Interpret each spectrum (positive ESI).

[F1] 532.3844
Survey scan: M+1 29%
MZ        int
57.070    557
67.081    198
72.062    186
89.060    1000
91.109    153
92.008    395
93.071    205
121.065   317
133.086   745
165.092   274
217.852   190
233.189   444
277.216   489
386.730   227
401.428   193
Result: [M+NH4]+ of C28H50O8, probably CC(C)(C)CC(C)(C)c1ccc(OCCOCCOCCOCCOCCOCCOCCO)cc1. tR 4.2 min. Collision energy 30.
Chance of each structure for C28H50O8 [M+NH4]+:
- 0.74 CC(C)(C)CC(C)(C)c1ccc(OCCOCCOCCOCCOCCOCCOCCO)cc1
- 0.26 other
Peak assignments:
- 277.216 C18H29O2+ from *CCOCCOc1ccc(C(C)(C)CC(C)(C)C)cc1
- 233.189 C16H25O+ from *CCOc1ccc(C(C)(C)CC(C)(C)C)cc1
- 121.065 C8H9O+
- 57.070 C4H9+ from *C(C)(C)C

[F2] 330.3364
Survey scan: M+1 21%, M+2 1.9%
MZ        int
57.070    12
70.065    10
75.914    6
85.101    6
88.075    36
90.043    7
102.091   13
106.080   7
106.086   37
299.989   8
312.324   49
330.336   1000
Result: Ion formula C20H44NO2+; adduct and structure open. Likely class: Fatty Acyls. tR 5.6 min. Collision energy 30.
Peak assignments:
- 330.336 C20H44NO2+ (precursor)
- 85.101 C6H13+
- 57.070 C4H9+

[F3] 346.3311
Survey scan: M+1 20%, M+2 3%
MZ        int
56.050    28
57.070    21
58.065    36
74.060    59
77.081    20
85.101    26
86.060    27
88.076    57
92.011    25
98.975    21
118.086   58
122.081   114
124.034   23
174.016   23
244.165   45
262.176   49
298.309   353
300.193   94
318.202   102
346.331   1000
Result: Ion formula C20H44NO3+; adduct and structure open. tR 6.5 min. Collision energy 30.

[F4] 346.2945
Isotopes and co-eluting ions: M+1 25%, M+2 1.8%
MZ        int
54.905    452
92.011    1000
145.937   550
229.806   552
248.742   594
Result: Tentative composition C19H40NO4+. Some main peaks are unassigned, so the spectrum may be mixed. tR 8.9 min. Collision energy 30.

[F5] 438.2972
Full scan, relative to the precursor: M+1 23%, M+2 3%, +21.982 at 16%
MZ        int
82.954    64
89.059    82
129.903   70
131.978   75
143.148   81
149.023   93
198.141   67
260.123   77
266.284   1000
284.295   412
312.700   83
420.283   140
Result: Ranked ion formulas (unconfirmed): C21H45NO6P+ (50% of fragment height); C23H40N3O5+ (64% of fragment height). Top candidate: [M+H]+ of C21H44NO6P. Assuming C21H45NO6P+: fragments: 284.295 C18H38NO+, 266.284 C18H36N+, 149.023 C8H5O3+. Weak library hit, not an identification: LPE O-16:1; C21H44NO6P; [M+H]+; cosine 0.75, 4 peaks. tR 9.4 min. Collision energy 30.

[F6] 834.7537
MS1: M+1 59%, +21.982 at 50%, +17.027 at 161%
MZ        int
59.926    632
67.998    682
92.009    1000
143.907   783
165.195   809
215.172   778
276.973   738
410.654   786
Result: Tentative composition C52H100NO6+. Some main peaks are unassigned, so the spectrum may be mixed. tR 13.9 min. Collision energy 30.

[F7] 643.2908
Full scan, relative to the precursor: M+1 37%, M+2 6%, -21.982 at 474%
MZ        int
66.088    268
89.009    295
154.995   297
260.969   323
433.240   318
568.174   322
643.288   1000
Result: Tentative composition C33H50NaO7P2+. Another ion of the same compound would help confirm this. tR 15.3 min. Collision energy 30.

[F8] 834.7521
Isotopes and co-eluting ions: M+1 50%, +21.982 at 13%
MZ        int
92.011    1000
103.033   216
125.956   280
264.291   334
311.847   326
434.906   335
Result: Tentative composition C52H100NO6+. This scan alone may not settle the call. Some main peaks are unassigned, so the spectrum may be mixed. tR 15.6 min. Collision energy 30.

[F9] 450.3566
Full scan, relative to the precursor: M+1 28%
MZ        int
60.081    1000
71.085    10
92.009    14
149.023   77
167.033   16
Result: Tentative composition C27H48NO4+. This scan alone may not settle the call. tR 15.6 min. Collision energy 30.
Peak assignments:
- 149.023 C8H5O3+
- 60.081 C3H10N+

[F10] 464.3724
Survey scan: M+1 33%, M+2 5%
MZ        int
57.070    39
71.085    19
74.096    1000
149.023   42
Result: Tentative composition C28H50NO4+. tR 16.1 min. Collision energy 30.
Peak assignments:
- 149.023 C8H5O3+
- 74.096 C4H12N+

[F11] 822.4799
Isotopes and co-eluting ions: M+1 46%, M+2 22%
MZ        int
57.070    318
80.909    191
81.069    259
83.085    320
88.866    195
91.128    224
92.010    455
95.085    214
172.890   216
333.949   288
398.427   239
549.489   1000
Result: [M+K]+ of C48H69N3O6; best candidate, uncertain: Irganox 3114, CC(C)(C)c1cc(Cn2c(=O)n(Cc3cc(C(C)(C)C)c(O)c(C(C)(C)C)c3)c(=O)n(Cc3cc(C(C)(C)C)c(O)c(C(C)(C)C)c3)c2=O)cc(C(C)(C)C)c1O. Another ion of the same compound would help confirm this. tR 16.4 min. Collision energy 30.
Peak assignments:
- 549.489 C38H63NO+•
- 95.085 C7H11+
- 83.085 C6H11+
- 81.069 C6H9+
- 57.070 C4H9+

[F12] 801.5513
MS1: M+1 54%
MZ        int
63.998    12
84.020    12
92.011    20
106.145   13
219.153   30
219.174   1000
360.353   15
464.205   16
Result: [M+NH4]+ of C48H69N3O6; a weak lead is Irganox 3114, CC(C)(C)c1cc(Cn2c(=O)n(Cc3cc(C(C)(C)C)c(O)c(C(C)(C)C)c3)c(=O)n(Cc3cc(C(C)(C)C)c(O)c(C(C)(C)C)c3)c2=O)cc(C(C)(C)C)c1O or something close to it. tR 16.5 min. Collision energy 30.
Chance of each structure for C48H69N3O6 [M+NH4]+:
- 0.48 Irganox 3114, CC(C)(C)c1cc(Cn2c(=O)n(Cc3cc(C(C)(C)C)c(O)c(C(C)(C)C)c3)c(=O)n(Cc3cc(C(C)(C)C)c(O)c(C(C)(C)C)c3)c2=O)cc(C(C)(C)C)c1O
- 0.52 other
Peak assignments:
- 219.174 C15H23O+

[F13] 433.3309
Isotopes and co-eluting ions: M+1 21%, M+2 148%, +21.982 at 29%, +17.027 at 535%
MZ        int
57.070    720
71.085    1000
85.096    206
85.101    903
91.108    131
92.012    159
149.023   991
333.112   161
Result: C27H45O4+; most likely C27H44O4 as [M+H]+. No structure assigned. Likely class: Benzene and substituted derivatives. tR 17.4 min. Collision energy 30.
Chance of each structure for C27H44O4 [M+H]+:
- 0.14 CC(C)CCCCCCCOC(=O)c1ccccc1C(=O)OCCCCCCC(C)C
- 0.09 2-O-decyl 1-O-nonyl benzene-1,2-dicarboxylate, CCCCCCCCCCOC(=O)c1ccccc1C(=O)OCCCCCCCCC
- 0.77 other
Peak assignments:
- 149.023 C8H5O3+
- 85.101 C6H13+
- 71.085 C5H11+
- 57.070 C4H9+

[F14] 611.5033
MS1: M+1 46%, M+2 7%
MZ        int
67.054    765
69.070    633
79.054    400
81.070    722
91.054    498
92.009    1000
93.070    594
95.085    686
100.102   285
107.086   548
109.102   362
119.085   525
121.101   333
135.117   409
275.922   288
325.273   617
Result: Tentative composition C40H67O4+. tR 18.2 min. Collision energy 30.
Peak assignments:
- 325.273 C20H37O3+
- 135.117 C10H15+
- 121.101 C9H13+
- 119.085 C9H11+
- 109.102 C8H13+
- 107.086 C8H11+
- 95.085 C7H11+
- 93.070 C7H9+
- 91.054 C7H7+
- 81.070 C6H9+
- 79.054 C6H7+
- 69.070 C5H9+
- 67.054 C5H7+

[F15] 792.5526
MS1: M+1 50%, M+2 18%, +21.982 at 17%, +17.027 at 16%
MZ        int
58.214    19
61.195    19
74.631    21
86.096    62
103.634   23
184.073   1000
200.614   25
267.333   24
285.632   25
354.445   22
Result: C45H79NO8P+; most likely C45H78NO8P as [M+H]+. No structure assigned. Likely class: Glycerophospholipids. tR 18.4 min. Collision energy 30.
Peak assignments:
- 184.073 C5H15NO4P+
- 86.096 C5H12N+

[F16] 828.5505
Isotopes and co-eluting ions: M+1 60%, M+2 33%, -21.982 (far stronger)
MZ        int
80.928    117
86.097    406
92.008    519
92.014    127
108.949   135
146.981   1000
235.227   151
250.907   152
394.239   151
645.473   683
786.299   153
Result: Probably PC 38:6, C46H80NO8P, as [M+Na]+. This scan alone may not settle the call. tR 18.6 min. Collision energy 30.
Peak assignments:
- 146.981 C2H5NaO4P+
- 86.097 C5H12N+

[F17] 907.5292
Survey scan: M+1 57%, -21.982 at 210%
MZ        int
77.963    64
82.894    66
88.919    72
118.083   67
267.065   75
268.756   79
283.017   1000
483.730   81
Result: Probably PI 38:5, C47H81O13P, as [M+Na]+. tR 18.8 min. Collision energy 30.
Peak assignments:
- 283.017 C6H13NaO9P+
- 267.065 C16H11O4+

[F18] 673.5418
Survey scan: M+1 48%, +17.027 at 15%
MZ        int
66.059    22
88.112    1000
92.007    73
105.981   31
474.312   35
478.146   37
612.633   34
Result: Low-mass fragments fit 88.112 C5H14N+. Ranked ion formulas (unconfirmed): C41H74N2O3P+ (63% of fragment height). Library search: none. tR 18.8 min. Collision energy 30.

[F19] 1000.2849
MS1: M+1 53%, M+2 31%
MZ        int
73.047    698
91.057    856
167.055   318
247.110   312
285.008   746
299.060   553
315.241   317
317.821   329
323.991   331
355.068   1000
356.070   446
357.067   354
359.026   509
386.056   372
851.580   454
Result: Reads as siloxane background ion. This scan alone may not settle the call. tR 18.8 min. Collision energy 30.

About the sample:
Species: Mus musculus
Instrument: Thermo Q Exactive Orbitrap
Dose: 100 uM
Time: 96 h
Material: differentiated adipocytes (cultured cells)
Genotype: wild type
Treatment: branched-chain fatty acid mix (iso-FA 16:0, iso-FA 17:0, anteiso-FA 17:0)
Strain: 3T3-L1
Project: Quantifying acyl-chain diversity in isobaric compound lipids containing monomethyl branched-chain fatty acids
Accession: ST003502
